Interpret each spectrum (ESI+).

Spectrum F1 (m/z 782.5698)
peak_list = {146.9788: 649, 184.0718: 999, 216.9262: 67, 226.9479: 128, 577.5042: 74, 599.4946: 170, 722.5377: (67, "C40H78NNaO6P+ (C2H4O2 lost)"), 723.4877: (153, "C39H73NaO8P+ (C3H9N lost)"), 724.5139: 57, 782.5686: (132, "C42H82NNaO8P+ precursor")}
What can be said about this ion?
Ion formula probably C42H82NNaO8P+. Estimated probability 0.64. Retention 522 s.

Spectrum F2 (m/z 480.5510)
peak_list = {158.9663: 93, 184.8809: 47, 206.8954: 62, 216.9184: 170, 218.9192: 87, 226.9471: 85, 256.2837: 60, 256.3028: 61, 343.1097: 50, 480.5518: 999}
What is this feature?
Ion formula probably C33H70N+. A better scan would help confirm this. Retention 544 s.

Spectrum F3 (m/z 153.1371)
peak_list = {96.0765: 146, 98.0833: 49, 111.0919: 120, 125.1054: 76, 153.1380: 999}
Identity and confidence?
Composition C9H17N2+; not identified further. A better scan would help confirm this. Retention 545 s.

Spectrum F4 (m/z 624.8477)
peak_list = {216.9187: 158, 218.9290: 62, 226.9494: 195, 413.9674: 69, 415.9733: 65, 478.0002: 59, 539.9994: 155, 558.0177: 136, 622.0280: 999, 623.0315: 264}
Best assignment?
Reads as inorganic or metal-containing ion. A better scan would help confirm this. Estimated probability 0.78. Retention 553 s.

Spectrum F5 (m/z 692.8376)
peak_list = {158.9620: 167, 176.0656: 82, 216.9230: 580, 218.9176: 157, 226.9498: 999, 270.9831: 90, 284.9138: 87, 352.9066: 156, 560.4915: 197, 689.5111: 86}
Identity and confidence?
Reads as inorganic or metal-containing ion. Estimated probability 0.80. Retention 563 s.

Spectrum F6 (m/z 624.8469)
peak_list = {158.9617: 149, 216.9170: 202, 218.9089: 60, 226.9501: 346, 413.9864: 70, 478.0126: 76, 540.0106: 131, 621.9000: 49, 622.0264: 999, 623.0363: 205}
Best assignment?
Reads as inorganic or metal-containing ion. A better scan would help confirm this. Estimated probability 0.78. Retention 569 s.

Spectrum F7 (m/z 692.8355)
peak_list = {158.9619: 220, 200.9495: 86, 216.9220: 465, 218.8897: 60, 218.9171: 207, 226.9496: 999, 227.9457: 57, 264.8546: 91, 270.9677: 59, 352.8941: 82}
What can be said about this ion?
Reads as inorganic or metal-containing ion. Estimated probability 0.80. Retention 570 s.

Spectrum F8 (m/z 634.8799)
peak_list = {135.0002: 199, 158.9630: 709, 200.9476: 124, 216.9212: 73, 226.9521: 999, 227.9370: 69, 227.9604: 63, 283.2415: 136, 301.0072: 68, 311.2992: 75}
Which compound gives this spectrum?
Reads as inorganic or metal-containing ion. Estimated probability 0.80. Retention 574 s.

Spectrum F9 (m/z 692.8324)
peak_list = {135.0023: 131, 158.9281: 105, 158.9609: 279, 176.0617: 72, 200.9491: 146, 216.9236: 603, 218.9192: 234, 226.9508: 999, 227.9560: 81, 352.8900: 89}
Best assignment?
Reads as inorganic or metal-containing ion. Estimated probability 0.80. Retention 578 s.

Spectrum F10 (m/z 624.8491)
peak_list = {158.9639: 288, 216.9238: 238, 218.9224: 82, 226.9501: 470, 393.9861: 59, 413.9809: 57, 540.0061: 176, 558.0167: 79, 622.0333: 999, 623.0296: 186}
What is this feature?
Reads as inorganic or metal-containing ion. A better scan would help confirm this. Estimated probability 0.73. Retention 579 s.

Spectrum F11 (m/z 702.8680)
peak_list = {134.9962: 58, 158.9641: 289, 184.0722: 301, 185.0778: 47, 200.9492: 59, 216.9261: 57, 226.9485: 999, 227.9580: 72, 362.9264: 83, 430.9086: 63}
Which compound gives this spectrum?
Reads as salt cluster ion (C10O10F15Na6+). Estimated probability 0.64. Retention 586 s.

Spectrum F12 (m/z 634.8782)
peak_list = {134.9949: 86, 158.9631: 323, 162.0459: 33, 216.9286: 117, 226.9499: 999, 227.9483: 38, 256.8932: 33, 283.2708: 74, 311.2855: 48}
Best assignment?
Reads as inorganic or metal-containing ion. Estimated probability 0.80. Retention 587 s.

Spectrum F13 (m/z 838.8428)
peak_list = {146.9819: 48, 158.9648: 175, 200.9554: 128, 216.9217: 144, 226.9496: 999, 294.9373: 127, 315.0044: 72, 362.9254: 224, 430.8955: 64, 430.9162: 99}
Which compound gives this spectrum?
Reads as salt cluster ion (C12H8O20F6Na11+). Estimated probability 0.89. Retention 588 s.

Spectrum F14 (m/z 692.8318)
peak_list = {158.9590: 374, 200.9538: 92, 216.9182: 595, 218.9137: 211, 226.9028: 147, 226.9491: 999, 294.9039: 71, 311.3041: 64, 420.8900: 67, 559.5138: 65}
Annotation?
Reads as inorganic or metal-containing ion. Estimated probability 0.80. Retention 591 s.

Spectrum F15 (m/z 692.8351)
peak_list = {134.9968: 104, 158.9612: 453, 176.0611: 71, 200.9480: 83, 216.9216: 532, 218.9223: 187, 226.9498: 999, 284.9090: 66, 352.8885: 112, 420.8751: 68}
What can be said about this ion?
Reads as inorganic or metal-containing ion. Estimated probability 0.80. Retention 593 s.

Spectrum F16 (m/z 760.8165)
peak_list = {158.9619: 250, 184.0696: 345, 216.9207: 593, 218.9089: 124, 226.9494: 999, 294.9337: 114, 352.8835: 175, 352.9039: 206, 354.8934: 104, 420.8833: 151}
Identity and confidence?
Reads as salt cluster ion (C10H10O20ClNa12+). Estimated probability 0.53. Retention 593 s.

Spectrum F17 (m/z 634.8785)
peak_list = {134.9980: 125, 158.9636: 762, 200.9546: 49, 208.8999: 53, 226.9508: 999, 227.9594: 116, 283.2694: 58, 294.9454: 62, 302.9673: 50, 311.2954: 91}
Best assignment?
Reads as inorganic or metal-containing ion. A better scan would help confirm this. Estimated probability 0.78. Retention 596 s.

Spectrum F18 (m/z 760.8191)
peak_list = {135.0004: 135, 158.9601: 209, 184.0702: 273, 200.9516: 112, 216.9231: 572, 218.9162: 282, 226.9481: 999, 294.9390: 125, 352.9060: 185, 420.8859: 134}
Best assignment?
Reads as salt cluster ion (C10H10O20ClNa12+). Estimated probability 0.61. Retention 597 s.

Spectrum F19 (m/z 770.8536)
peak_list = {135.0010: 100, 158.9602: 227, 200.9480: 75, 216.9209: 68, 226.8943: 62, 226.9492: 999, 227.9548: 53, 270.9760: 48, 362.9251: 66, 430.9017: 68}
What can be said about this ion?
Reads as salt cluster ion (C11H7O18F6Na10+). Estimated probability 0.90. Retention 598 s.

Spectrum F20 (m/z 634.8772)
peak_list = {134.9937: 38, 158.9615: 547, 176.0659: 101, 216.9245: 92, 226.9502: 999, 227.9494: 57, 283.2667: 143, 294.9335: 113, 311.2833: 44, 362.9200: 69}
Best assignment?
Reads as inorganic or metal-containing ion. Estimated probability 0.80. Retention 604 s.

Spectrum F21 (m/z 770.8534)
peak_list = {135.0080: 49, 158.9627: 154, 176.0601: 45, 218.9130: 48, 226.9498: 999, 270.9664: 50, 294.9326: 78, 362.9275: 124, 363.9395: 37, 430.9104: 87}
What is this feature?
Reads as salt cluster ion (C11H7O18F6Na10+). Estimated probability 0.90. Retention 605 s.

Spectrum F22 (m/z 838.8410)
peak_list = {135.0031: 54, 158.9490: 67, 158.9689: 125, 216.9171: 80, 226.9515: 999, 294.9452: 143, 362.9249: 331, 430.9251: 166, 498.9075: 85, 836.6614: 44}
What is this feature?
Reads as salt cluster ion (C12H8O20F6Na11+). Estimated probability 0.89. Retention 612 s.

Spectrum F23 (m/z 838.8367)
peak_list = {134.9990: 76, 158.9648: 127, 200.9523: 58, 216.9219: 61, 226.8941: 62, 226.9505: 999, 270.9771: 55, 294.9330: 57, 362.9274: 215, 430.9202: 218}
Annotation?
Reads as salt cluster ion (C12H8O20F6Na11+). Estimated probability 0.89. Retention 615 s.

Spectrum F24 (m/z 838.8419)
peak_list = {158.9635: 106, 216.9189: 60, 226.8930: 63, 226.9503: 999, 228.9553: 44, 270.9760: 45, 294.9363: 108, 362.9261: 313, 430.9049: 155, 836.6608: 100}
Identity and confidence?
Reads as salt cluster ion (C12H8O20F6Na11+). Estimated probability 0.89. Retention 625 s.

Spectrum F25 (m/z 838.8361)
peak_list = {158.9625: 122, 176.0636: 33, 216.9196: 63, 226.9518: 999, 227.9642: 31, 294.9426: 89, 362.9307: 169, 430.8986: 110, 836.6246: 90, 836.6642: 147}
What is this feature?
Reads as salt cluster ion (C12H8O20F6Na11+). A better scan would help confirm this. Estimated probability 0.88. Retention 627 s.

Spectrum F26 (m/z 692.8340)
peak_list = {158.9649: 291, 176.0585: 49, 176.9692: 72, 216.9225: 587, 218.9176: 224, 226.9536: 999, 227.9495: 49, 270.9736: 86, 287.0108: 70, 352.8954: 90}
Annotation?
Reads as inorganic or metal-containing ion. Estimated probability 0.80. Retention 632 s.

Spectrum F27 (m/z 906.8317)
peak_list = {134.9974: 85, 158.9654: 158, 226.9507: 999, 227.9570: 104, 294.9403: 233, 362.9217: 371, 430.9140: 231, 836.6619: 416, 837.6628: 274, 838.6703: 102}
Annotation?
Reads as salt cluster ion (C13H13O26Na14+). A better scan would help confirm this. Estimated probability 0.84. Retention 632 s.

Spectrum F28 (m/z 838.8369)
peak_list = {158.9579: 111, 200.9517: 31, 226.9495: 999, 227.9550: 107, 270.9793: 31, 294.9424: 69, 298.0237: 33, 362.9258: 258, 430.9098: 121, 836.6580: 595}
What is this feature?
Reads as salt cluster ion (C12H8O20F6Na11+). Estimated probability 0.89. Retention 633 s.

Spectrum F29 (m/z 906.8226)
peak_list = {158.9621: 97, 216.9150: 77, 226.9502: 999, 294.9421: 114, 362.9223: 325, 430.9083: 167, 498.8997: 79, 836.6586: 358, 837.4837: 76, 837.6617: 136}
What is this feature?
Reads as salt cluster ion (C13H13O26Na14+). A better scan would help confirm this. Estimated probability 0.88. Retention 633 s.

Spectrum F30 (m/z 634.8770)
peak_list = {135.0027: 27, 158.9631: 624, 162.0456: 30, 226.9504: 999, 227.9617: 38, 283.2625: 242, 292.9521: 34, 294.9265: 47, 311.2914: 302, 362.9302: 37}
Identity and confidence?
Reads as inorganic or metal-containing ion. Estimated probability 0.80. Retention 634 s.

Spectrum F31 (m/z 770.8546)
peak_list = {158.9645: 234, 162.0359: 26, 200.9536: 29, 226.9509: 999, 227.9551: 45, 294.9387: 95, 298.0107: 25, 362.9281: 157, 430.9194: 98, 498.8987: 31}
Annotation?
Reads as salt cluster ion (C11H7O18F6Na10+). Estimated probability 0.90. Retention 637 s.

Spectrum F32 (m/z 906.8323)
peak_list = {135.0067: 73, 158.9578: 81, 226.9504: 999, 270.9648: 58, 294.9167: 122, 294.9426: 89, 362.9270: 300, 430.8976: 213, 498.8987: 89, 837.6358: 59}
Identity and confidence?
Reads as salt cluster ion (C13H13O26Na14+). A better scan would help confirm this. Estimated probability 0.88. Retention 645 s.

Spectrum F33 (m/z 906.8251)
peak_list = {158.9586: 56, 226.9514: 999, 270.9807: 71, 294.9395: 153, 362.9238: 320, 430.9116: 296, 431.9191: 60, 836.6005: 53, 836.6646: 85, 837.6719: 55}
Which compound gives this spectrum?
Reads as salt cluster ion (C13H13O26Na14+). Estimated probability 0.90. Retention 646 s.

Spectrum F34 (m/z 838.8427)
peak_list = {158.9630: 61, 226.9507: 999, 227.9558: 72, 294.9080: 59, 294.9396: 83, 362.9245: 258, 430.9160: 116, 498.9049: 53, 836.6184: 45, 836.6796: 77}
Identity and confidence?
Reads as salt cluster ion (C12H8O20F6Na11+). Estimated probability 0.89. Retention 648 s.

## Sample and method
Source given for the study: animalia
MS platform: maXis
Preparation in this study: Bile extracts, positive mode LC-MS/MS on a Bruker maXis instrument.
Method: positive mode LC-MS/MS, maXis
Material: bile
Study: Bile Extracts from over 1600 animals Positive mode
Tags: Bile Acids, Animals, Bile Salts
